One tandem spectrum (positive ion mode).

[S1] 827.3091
827.3082	450	precursor
795.2848	999	C40H44N4NaO12+ loss of CH4O
767.2946	82	C41H43N4O11+ loss of H5NaO2
751.3010	78
747.2319	80
722.2458	69
633.2274	62
541.1794	70
483.1720	60
335.1015	194	C17H16N2NaO4+
ID: [M+Na]+ of C41H48N4O13; a weak lead is Ep-PxB-5, C=CC1=C(C)C(=Cc2[nH]c(C3c4[nH]c(Cc5[nH]c(C=O)c(C)c5CCOC5OC(CO)C(O)C(O)C5O)c(C)c4C(=O)C3C(=O)OC)c(CCC(=O)O)c2C)NC1=O or something close to it. Another ion of the same compound would help confirm this. tR 5.7 min.

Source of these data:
Species named by the depositors: Viridiplantae
MS platform: Orbitrap Fusion
This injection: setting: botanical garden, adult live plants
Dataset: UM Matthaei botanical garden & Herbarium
Tags: Plant peptides
Accession: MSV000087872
